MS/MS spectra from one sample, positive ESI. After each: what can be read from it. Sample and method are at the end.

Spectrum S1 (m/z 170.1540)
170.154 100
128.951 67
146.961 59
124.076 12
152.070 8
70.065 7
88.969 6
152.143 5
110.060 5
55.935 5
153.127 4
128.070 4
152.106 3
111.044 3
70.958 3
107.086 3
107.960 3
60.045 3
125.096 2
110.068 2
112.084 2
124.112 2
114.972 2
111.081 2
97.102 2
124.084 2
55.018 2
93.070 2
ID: Best ion formula, uncertain: C10H20NO+. May be an in-source fragment. Some main peaks are unassigned, so the spectrum may be mixed. Observed at 2.9 min.

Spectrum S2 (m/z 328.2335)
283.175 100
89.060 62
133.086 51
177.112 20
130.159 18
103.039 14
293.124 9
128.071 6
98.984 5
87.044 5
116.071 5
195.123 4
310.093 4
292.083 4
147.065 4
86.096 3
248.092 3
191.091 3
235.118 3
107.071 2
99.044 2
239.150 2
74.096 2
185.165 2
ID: Likely formula C14H30O7 ([M+NH4]+, ion C14H34NO7+). Likely class: Organooxygen compounds. Observed at 2.9 min.
Candidates for C14H30O7 [M+NH4]+, with the chance of each: CCOCCOCCOCCOCCOCCOCCO, p=0.38; CCC(O)COCCOCCOCCOCCOCCO, p=0.04; something else, p=0.58
Peak assignments: 87.044 C4H7O2+; 89.060 C4H9O2+; 103.039 C4H7O3+; 133.086 C6H13O3+; 177.112 C8H17O4+; 195.123 C8H19O5+; 283.175 C12H27O7+

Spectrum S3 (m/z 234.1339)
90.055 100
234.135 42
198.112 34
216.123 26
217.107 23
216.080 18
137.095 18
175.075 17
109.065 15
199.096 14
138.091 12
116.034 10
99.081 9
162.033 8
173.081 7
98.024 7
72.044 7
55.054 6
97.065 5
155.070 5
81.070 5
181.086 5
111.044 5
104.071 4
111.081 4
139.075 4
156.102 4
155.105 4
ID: Likely formula C10H19NO5 ([M+H]+, ion C10H20NO5+). Observed at 2.9 min.
Candidates for C10H19NO5 [M+H]+, with the chance of each: CC(O)C(C)(C)C(O)C(=O)NCCC(=O)O, p=0.22; CC(C)(CCO)C(O)C(=O)NCCC(=O)O, p=0.09; something else, p=0.69
Peak assignments: 55.054 C4H7+; 72.044 C3H6NO+; 81.070 C6H9+; 90.055 C3H8NO2+; 97.065 C6H9O+; 98.024 C4H4NO2+; 99.081 C6H11O+; 104.071 C4H10NO2+; 109.065 C7H9O+; 111.044 C6H7O2+; 111.081 C7H11O+; 116.034 C4H6NO3+; 138.091 C8H12NO+; 139.075 C8H11O2+; 155.070 C8H11O3+; 173.081 C8H13O4+; 181.086 C10H13O3+; 198.112 C10H16NO3+; 199.096 C10H15O4+; 216.123 C10H18NO4+; 217.107 C10H17O5+; 234.135 C10H20NO5+ (precursor)

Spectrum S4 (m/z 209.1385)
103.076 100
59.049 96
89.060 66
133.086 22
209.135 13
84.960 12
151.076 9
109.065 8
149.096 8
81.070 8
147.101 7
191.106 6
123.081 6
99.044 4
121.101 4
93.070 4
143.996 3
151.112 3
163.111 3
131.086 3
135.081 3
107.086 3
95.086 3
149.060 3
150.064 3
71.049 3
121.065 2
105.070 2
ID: [M+H]+ of C9H20O5; a weak lead is COCCOCCOCCOCCO or something close to it. Observed at 2.9 min.
Candidates for C9H20O5 [M+H]+, with the chance of each: COCCOCCOCCOCCO, p=0.42; something else, p=0.58
Peak assignments: 59.049 C3H7O+; 81.070 C6H9+; 89.060 C4H9O2+; 99.044 C5H7O2+; 103.076 C5H11O2+; 109.065 C7H9O+; 123.081 C8H11O+; 133.086 C6H13O3+; 147.101 C7H15O3+

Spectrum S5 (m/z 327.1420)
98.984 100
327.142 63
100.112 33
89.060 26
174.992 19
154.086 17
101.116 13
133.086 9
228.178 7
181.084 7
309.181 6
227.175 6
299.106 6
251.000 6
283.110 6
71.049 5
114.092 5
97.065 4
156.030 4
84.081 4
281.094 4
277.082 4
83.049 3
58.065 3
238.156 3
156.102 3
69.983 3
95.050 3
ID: Best ion formula, uncertain: C14H24NaO7+. Observed at 3.0 min.
Peak assignments: 71.049 C4H7O+; 89.060 C4H9O2+; 97.065 C6H9O+; 133.086 C6H13O3+; 181.084 C8H14NaO3+; 327.142 C14H24NaO7+ (precursor)

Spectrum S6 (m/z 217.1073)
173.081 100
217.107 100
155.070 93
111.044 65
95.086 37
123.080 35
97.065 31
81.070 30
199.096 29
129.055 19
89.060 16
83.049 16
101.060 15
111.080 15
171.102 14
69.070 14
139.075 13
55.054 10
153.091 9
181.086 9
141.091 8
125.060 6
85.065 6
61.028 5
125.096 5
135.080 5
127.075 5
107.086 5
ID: Composition C10H17O5+; not identified further. A better scan would help confirm this. Observed at 3.0 min.
Peak assignments: 55.054 C4H7+; 61.028 C2H5O2+; 69.070 C5H9+; 81.070 C6H9+; 83.049 C5H7O+; 85.065 C5H9O+; 89.060 C4H9O2+; 95.086 C7H11+; 97.065 C6H9O+; 101.060 C5H9O2+; 107.086 C8H11+; 111.044 C6H7O2+; 111.080 C7H11O+; 123.080 C8H11O+; 125.060 C7H9O2+; 125.096 C8H13O+; 127.075 C7H11O2+; 129.055 C6H9O3+; 135.080 C9H11O+; 139.075 C8H11O2+; 141.091 C8H13O2+; 153.091 C9H13O2+; 155.070 C8H11O3+; 171.102 C9H15O3+; 173.081 C8H13O4+; 181.086 C10H13O3+; 199.096 C10H15O4+; 217.107 C10H17O5+ (precursor)

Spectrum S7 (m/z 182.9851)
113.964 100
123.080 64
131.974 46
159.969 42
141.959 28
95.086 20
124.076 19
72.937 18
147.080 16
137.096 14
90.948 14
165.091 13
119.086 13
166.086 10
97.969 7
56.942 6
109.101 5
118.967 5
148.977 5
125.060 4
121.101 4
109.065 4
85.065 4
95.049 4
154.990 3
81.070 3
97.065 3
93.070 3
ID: Reads as inorganic or metal-containing ion. Observed at 3.0 min.

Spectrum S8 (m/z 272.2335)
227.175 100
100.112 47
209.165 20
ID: Precursor loses C2H7N to 227.175. Candidate ion formulas, none certain: C14H30N3O2+ 0.83. If right, neutral C14H29N3O2, [M+H]+. If C14H30N3O2+: fragments: 227.175 C12H23N2O2+, 209.165 C12H21N2O+, 100.112 C6H14N+. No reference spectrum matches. Observed at 3.0 min.

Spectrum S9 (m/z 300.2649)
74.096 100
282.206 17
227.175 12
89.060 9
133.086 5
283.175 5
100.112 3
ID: Candidate ion formulas, none certain: C16H34N3O2+ 0.58. If right, neutral C16H33N3O2, [M+H]+. If C16H34N3O2+: assigned ions: 227.175 C12H23N2O2+, 74.096 C4H12N+. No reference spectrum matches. Observed at 3.0 min.

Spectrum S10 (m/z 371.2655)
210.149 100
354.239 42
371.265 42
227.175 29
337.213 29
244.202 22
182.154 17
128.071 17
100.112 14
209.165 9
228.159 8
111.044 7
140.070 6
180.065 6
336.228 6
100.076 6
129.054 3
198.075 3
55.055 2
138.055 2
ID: [M+H]+ of C18H34N4O4, probably N'-[6-[(6-amino-6-oxohexanoyl)amino]hexyl]hexanediamide, NC(=O)CCCCC(=O)NCCCCCCNC(=O)CCCCC(N)=O. Observed at 3.0 min.
Candidates for C18H34N4O4 [M+H]+, with the chance of each: N'-[6-[(6-amino-6-oxohexanoyl)amino]hexyl]hexanediamide, NC(=O)CCCCC(=O)NCCCCCCNC(=O)CCCCC(N)=O, p=0.76; something else, p=0.24
Peak assignments: 100.076 C5H10NO+ from *CCCCC(N)=O; 100.112 C6H14N+; 111.044 C6H7O2+; 128.071 C6H10NO2+ from *C(=O)CCCCC(N)=O; 140.070 C7H10NO2+; 180.065 C9H10NO3+; 182.154 C11H20NO+; 209.165 C12H21N2O+; 210.149 C12H20NO2+; 227.175 C12H23N2O2+ from *CCCCCCNC(=O)CCCCC(N)=O; 228.159 C12H22NO3+; 244.202 C12H26N3O2+ from *NCCCCCCNC(=O)CCCCC(N)=O; 336.228 C18H30N3O3+; 354.239 C18H32N3O4+; 371.265 C18H35N4O4+ (precursor)

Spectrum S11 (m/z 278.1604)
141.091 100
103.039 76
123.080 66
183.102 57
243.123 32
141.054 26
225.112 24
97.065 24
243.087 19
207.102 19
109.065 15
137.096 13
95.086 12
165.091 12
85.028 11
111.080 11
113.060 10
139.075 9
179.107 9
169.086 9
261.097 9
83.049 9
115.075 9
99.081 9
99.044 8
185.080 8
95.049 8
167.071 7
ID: Likely formula C12H20O6 ([M+NH4]+, ion C12H24NO6+). Observed at 3.1 min.
Peak assignments: 83.049 C5H7O+; 85.028 C4H5O2+; 95.049 C6H7O+; 95.086 C7H11+; 97.065 C6H9O+; 99.044 C5H7O2+; 99.081 C6H11O+; 103.039 C4H7O3+; 109.065 C7H9O+; 111.080 C7H11O+; 113.060 C6H9O2+; 115.075 C6H11O2+; 123.080 C8H11O+; 137.096 C9H13O+; 139.075 C8H11O2+; 141.054 C7H9O3+; 141.091 C8H13O2+; 165.091 C10H13O2+; 167.071 C9H11O3+; 169.086 C9H13O3+; 179.107 C11H15O2+; 183.102 C10H15O3+; 185.080 C9H13O4+; 207.102 C12H15O3+; 225.112 C12H17O4+; 243.123 C12H19O5+

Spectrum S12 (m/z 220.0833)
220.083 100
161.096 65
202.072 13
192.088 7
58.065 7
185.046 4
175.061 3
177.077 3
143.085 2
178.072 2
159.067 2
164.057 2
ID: Composition C9H10N5O2+; not identified further. Observed at 3.1 min.

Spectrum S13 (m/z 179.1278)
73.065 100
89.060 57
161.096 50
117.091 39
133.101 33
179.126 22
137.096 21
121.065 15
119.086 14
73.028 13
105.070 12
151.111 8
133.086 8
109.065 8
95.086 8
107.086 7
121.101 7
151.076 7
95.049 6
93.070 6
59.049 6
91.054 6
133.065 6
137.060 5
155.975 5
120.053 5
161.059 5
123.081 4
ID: Tentatively 2-[2-(2-Ethoxyethoxy)ethoxy]ethanol, CCOCCOCCOCCO (C8H18O4, [M+H]+). Observed at 3.1 min.
Candidates for C8H18O4 [M+H]+, with the chance of each: 2-[2-(2-Ethoxyethoxy)ethoxy]ethanol, CCOCCOCCOCCO, p=0.62; something else, p=0.38
Peak assignments: 59.049 C3H7O+; 73.028 C3H5O2+; 73.065 C4H9O+; 89.060 C4H9O2+; 91.054 C7H7+; 93.070 C7H9+; 95.049 C6H7O+; 95.086 C7H11+; 107.086 C8H11+; 109.065 C7H9O+; 117.091 C6H13O2+; 133.086 C6H13O3+

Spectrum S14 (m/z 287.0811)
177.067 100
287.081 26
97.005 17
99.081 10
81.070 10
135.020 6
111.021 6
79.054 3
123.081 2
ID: [M+H]+ of C9H20O6P2, probably CCC1(COP(C)(=O)OC)COP(C)(=O)OC1. Likely class: Organooxygen compounds. Observed at 3.2 min.
Candidates for C9H20O6P2 [M+H]+, with the chance of each: CCC1(COP(C)(=O)OC)COP(C)(=O)OC1, p=0.77; something else, p=0.23
Peak assignments: 81.070 C6H9+; 97.005 CH6O3P+; 99.081 C6H11O+; 111.021 C2H8O3P+; 135.020 C4H8O3P+; 177.067 C7H14O3P+ from *CC1(CC)COP(C)(=O)OC1; 287.081 C9H21O6P2+ (precursor)

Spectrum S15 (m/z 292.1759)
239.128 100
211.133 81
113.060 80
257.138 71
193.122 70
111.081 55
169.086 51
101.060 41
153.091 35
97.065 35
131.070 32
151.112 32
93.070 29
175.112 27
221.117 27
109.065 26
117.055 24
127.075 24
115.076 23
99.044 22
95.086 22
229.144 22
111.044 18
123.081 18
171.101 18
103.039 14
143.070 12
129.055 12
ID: Likely formula C13H22O6 ([M+NH4]+, ion C13H26NO6+). Observed at 3.2 min.
Peak assignments: 93.070 C7H9+; 95.086 C7H11+; 97.065 C6H9O+; 99.044 C5H7O2+; 101.060 C5H9O2+; 103.039 C4H7O3+; 109.065 C7H9O+; 111.044 C6H7O2+; 111.081 C7H11O+; 113.060 C6H9O2+; 115.076 C6H11O2+; 117.055 C5H9O3+; 123.081 C8H11O+; 127.075 C7H11O2+; 129.055 C6H9O3+; 131.070 C6H11O3+; 143.070 C7H11O3+; 151.112 C10H15O+; 153.091 C9H13O2+; 171.101 C9H15O3+; 175.112 C12H15O+; 193.122 C12H17O2+; 211.133 C12H19O3+; 221.117 C13H17O3+; 229.144 C12H21O4+; 239.128 C13H19O4+; 257.138 C13H21O5+

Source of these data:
Organism listed for the study: Cyanobacteria
MS platform: Q Exactive
Study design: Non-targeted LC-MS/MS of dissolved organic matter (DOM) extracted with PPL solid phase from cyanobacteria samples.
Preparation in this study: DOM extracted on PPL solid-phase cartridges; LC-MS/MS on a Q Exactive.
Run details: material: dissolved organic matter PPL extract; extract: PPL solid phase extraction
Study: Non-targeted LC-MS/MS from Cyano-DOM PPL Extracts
